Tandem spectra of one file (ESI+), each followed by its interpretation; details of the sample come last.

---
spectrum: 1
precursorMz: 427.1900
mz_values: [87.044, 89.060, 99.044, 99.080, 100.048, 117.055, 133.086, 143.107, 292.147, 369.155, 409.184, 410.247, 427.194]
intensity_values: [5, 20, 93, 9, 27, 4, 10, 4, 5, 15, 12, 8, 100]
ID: Low-mass fragments fit 99.080 C6H11O+, 99.044 C5H7O2+, 89.060 C4H9O2+. Possible markers: 89.060 (polyethylene glycol unit). Elutes at 6.1 min.

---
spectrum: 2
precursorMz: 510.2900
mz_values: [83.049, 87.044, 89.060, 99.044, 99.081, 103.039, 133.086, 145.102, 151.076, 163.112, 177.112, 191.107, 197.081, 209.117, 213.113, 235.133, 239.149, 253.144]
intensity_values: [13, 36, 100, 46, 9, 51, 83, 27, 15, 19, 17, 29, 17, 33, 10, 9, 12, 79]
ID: Low-mass fragments fit 163.112 C11H15O+, 151.076 C9H11O2+, 145.102 C11H13+, 103.039 C4H7O3+, 99.081 C6H11O+, 99.044 C5H7O2+, 89.060 C4H9O2+, 87.044 C4H7O2+, 83.049 C5H7O+. Possible markers: 89.060 (polyethylene glycol unit). Formula candidates: C27H44NO6S+, score 0.41. Elutes at 6.4 min.

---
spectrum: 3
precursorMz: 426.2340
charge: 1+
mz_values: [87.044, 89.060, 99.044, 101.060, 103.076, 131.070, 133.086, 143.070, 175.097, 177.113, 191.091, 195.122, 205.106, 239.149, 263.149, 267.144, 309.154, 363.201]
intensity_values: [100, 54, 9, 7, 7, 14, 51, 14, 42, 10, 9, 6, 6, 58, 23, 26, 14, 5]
label: ["C4H7O2+", "C4H9O2+", "C5H7O2+", "C5H9O2+", "C5H11O2+", "C6H11O3+", null, "C7H11O3+", "C8H15O4+", null, "C8H15O5+", "C8H19O5+", "C9H17O5+", "C10H23O6+", "C12H23O6+", "C11H23O7+", "C13H25O8+", "C17H31O8+ (loss of CH5NO2)"]
ID: Best ion formula, uncertain: C18H36NO10+. Confidence 0.89. Elutes at 6.9 min.

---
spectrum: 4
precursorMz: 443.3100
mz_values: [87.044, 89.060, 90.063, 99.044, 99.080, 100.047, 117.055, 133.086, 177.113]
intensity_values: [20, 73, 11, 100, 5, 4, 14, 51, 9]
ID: Low-mass fragments fit 117.055 C5H9O3+, 99.044 C5H7O2+, 89.060 C4H9O2+, 87.044 C4H7O2+. Possible markers: 89.060 (polyethylene glycol unit). Elutes at 6.6 min.

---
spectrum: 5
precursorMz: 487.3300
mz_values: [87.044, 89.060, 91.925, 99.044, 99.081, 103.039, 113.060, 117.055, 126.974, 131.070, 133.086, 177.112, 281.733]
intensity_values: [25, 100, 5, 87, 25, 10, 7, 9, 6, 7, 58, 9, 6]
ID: Low-mass fragments fit 131.070 C6H11O3+, 117.055 C5H9O3+, 113.060 C6H9O2+, 103.039 C4H7O3+, 99.081 C6H11O+, 99.044 C5H7O2+, 89.060 C4H9O2+, 87.044 C4H7O2+. Possible markers: 89.060 (polyethylene glycol unit). Formula candidates: C25H48N2O5P+, score 0.14. Elutes at 6.7 min.

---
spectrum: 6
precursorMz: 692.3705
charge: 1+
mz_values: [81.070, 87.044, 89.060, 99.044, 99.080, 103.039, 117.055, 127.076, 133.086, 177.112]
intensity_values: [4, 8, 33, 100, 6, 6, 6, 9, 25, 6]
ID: Formula candidates: C29H58NO17+, score 0.57. The first would be C29H54O17 as [M+NH4]+. If C29H58NO17+: fragments: 127.076 C7H11O2+, 117.055 C5H9O3+, 103.039 C4H7O3+, 99.080 C6H11O+, 99.044 C5H7O2+, 89.060 C4H9O2+, 87.044 C4H7O2+, 81.070 C6H9+. Elutes at 6.3 min.

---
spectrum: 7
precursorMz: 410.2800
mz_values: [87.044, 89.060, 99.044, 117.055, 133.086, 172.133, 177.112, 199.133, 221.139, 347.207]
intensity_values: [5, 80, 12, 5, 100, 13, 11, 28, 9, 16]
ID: Low-mass fragments fit 172.133 C9H18NO2+, 117.055 C5H9O3+, 99.044 C5H7O2+, 89.060 C4H9O2+. Possible markers: 89.060 (polyethylene glycol unit). Elutes at 7.0 min.

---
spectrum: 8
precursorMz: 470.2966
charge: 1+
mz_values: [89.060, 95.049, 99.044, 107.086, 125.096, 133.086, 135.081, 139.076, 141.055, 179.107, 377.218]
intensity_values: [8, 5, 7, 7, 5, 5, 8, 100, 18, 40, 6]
label: ["C4H9O2+", "C6H7O+", "C5H7O2+", "C8H11+", "C8H13O+", null, "C9H11O+", "C8H11O2+", "C7H9O3+", "C11H15O2+", "C18H33O8+ (loss of C3H11NO2)"]
ID: Best ion formula, uncertain: C21H44NO10+. Another ion of the same compound would help confirm this. Confidence 0.83. Elutes at 5.1 min.

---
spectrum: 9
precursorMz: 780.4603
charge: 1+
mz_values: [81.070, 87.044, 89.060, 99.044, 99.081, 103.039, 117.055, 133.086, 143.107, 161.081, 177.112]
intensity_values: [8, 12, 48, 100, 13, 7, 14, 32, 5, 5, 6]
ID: Low-mass fragments fit 143.107 C8H15O2+, 117.055 C5H9O3+, 103.039 C4H7O3+, 99.081 C6H11O+, 99.044 C5H7O2+, 89.060 C4H9O2+, 87.044 C4H7O2+, 81.070 C6H9+. Possible markers: 89.060 (polyethylene glycol unit). Elutes at 6.7 min.

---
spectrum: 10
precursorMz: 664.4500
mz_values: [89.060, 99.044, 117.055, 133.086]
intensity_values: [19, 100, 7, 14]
label: ["C4H9O2+", "C5H7O2+", "C5H9O3+", null]
ID: Likely formula C30H62O14 ([M+NH4]+, ion C30H66NO14+). This scan alone may not settle the call. Confidence 0.86. Elutes at 5.5 min.

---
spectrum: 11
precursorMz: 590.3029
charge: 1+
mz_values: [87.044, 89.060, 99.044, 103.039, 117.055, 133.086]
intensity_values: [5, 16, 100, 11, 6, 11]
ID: Formula candidates: C24H48NO15+, score 0.73. The first would be C24H44O15 as [M+NH4]+. If C24H48NO15+: peaks explained: 117.055 C5H9O3+, 103.039 C4H7O3+, 99.044 C5H7O2+, 89.060 C4H9O2+, 87.044 C4H7O2+. Elutes at 5.3 min.

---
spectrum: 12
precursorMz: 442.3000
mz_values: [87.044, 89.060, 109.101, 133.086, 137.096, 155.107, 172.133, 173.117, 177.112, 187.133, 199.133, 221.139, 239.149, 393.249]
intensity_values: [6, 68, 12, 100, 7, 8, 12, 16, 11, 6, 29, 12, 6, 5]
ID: Low-mass fragments fit 173.117 C9H17O3+, 172.133 C9H18NO2+, 155.107 C9H15O2+, 137.096 C9H13O+, 109.101 C8H13+, 89.060 C4H9O2+, 87.044 C4H7O2+. Possible markers: 89.060 (polyethylene glycol unit). Formula candidates: C20H44NO9+, score 0.36. Elutes at 6.6 min.

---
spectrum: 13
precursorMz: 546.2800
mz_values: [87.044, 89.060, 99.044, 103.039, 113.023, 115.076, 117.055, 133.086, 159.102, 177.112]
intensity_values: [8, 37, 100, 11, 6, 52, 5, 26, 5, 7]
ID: Low-mass fragments fit 115.076 C6H11O2+, 113.023 C5H5O3+, 103.039 C4H7O3+, 99.044 C5H7O2+, 89.060 C4H9O2+, 87.044 C4H7O2+. Possible markers: 89.060 (polyethylene glycol unit). Elutes at 5.2 min.

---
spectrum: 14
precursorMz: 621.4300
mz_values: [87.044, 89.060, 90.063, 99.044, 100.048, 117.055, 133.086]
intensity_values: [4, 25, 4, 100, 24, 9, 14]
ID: Low-mass fragments fit 117.055 C5H9O3+, 99.044 C5H7O2+, 89.060 C4H9O2+. Possible markers: 89.060 (polyethylene glycol unit). Elutes at 5.4 min.

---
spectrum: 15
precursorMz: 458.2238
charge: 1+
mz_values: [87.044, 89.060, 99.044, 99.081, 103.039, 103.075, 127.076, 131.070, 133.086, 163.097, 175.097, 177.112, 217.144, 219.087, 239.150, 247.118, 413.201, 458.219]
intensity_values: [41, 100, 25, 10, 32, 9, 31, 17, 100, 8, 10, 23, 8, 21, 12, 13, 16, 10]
label: ["C4H7O2+", "C4H9O2+", "C5H7O2+", "C6H11O+", "C4H7O3+", "C5H11O2+", "C7H11O2+", "C6H11O3+", null, "C7H15O4+", "C8H15O4+", null, "C11H21O4+", "C9H15O6+", "C10H23O6+", "C11H19O6+", "C17H33O11+ (loss of CH3NO)", "C18H36NO12+ (precursor)"]
ID: Best ion formula, uncertain: C18H36NO12+. Confidence 0.57. Elutes at 5.3 min.

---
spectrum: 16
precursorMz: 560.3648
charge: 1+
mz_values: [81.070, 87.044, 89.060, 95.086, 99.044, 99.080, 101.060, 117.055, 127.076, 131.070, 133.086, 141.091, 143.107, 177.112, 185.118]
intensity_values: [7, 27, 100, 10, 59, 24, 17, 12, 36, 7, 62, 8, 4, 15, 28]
label: ["C6H9+", "C4H7O2+", "C4H9O2+", "C7H11+", "C5H7O2+", "C6H11O+", "C5H9O2+", "C5H9O3+", "C7H11O2+", "C6H11O3+", null, "C8H13O2+", "C8H15O2+", null, "C10H17O3+"]
ID: Best ion formula, uncertain: C25H54NO12+. Confidence 0.78. Elutes at 6.3 min.

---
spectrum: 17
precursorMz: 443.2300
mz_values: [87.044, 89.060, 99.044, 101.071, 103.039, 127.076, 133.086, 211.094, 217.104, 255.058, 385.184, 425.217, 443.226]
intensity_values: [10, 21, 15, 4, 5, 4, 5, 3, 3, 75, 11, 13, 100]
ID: Low-mass fragments fit 127.076 C7H11O2+, 103.039 C4H7O3+, 99.044 C5H7O2+, 89.060 C4H9O2+, 87.044 C4H7O2+. Possible markers: 89.060 (polyethylene glycol unit). Elutes at 5.3 min.

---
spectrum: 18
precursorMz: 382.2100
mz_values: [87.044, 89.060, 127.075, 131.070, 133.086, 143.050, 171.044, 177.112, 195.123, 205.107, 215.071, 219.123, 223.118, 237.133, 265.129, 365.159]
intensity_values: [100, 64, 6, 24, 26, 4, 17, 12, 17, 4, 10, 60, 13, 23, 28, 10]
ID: Low-mass fragments fit 131.070 C6H11O3+, 127.075 C7H11O2+, 89.060 C4H9O2+, 87.044 C4H7O2+. Possible markers: 89.060 (polyethylene glycol unit). Elutes at 6.8 min.

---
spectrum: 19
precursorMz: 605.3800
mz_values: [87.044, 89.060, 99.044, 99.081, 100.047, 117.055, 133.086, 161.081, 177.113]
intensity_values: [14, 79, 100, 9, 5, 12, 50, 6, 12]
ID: Low-mass fragments fit 117.055 C5H9O3+, 99.081 C6H11O+, 99.044 C5H7O2+, 89.060 C4H9O2+, 87.044 C4H7O2+. Possible markers: 89.060 (polyethylene glycol unit). Elutes at 6.7 min.

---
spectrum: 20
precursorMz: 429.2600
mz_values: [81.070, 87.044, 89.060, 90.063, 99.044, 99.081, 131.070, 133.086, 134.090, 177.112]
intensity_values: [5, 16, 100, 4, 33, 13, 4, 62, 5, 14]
label: ["C6H9+", "C4H7O2+", "C4H9O2+", null, "C5H7O2+", "C6H11O+", "C6H11O3+", null, null, null]
ID: Best ion formula, uncertain: C21H37N2O7+. The call may need more than this one scan. Confidence 0.56. Elutes at 5.9 min.

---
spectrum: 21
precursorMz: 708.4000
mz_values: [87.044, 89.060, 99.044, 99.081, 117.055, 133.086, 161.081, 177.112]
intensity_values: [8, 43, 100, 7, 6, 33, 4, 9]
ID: Formula candidates: C34H62NO12S+, score 0.57. If C34H62NO12S+: fragments: 161.081 C7H13O4+, 117.055 C5H9O3+, 99.081 C6H11O+, 99.044 C5H7O2+, 89.060 C4H9O2+, 87.044 C4H7O2+. Elutes at 5.6 min.

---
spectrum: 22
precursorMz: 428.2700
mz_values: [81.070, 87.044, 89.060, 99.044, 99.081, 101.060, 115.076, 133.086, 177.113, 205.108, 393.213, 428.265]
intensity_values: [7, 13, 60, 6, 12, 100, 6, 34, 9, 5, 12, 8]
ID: Low-mass fragments fit 115.076 C6H11O2+, 101.060 C5H9O2+, 99.081 C6H11O+, 99.044 C5H7O2+, 89.060 C4H9O2+, 87.044 C4H7O2+, 81.070 C6H9+. Possible markers: 89.060 (polyethylene glycol unit). Elutes at 6.0 min.

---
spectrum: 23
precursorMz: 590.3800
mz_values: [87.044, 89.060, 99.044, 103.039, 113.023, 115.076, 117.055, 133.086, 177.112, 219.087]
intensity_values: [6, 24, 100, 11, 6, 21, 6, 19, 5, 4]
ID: Low-mass fragments fit 117.055 C5H9O3+, 115.076 C6H11O2+, 113.023 C5H5O3+, 103.039 C4H7O3+, 99.044 C5H7O2+, 89.060 C4H9O2+, 87.044 C4H7O2+. Possible markers: 89.060 (polyethylene glycol unit). Elutes at 5.3 min.

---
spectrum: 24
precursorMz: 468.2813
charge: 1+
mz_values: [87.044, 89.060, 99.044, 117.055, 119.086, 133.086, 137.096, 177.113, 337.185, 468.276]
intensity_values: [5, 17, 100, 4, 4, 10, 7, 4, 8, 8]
label: ["C4H7O2+", "C4H9O2+", "C5H7O2+", "C5H9O3+", "C9H11+", null, "C9H13O+", null, "C15H29O8+", "C21H42NO10+ (precursor)"]
ID: Best ion formula, uncertain: C21H42NO10+. Confidence 0.59. Elutes at 6.7 min.

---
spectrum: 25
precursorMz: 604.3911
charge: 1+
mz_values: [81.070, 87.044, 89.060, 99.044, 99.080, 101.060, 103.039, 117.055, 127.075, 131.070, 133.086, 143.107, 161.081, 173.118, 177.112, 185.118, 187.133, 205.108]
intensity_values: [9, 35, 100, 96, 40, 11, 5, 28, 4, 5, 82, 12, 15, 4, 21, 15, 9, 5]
label: ["C6H9+", "C4H7O2+", "C4H9O2+", "C5H7O2+", "C6H11O+", "C5H9O2+", "C4H7O3+", "C5H9O3+", "C7H11O2+", "C6H11O3+", null, "C8H15O2+", "C7H13O4+", "C9H17O3+", null, "C10H17O3+", "C10H19O3+", "C9H17O5+"]
ID: Best ion formula, uncertain: C27H58NO13+. Confidence 0.64. Elutes at 6.4 min.
Ranked candidates for C27H54O13 [M+NH4]+: 0.38 CC(C)(C)OC(=O)CCOCCOCCOCCOCCOCCOCCOCCOCCOCCOCCO; 0.05 C=CCOCCOCCOCCOCCOCCOCCOCCOCCOCCOCCOCCOCCO; 0.57 other

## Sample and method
Source given for the study: environmental samples
Mass spectrometer: Q Exactive
Run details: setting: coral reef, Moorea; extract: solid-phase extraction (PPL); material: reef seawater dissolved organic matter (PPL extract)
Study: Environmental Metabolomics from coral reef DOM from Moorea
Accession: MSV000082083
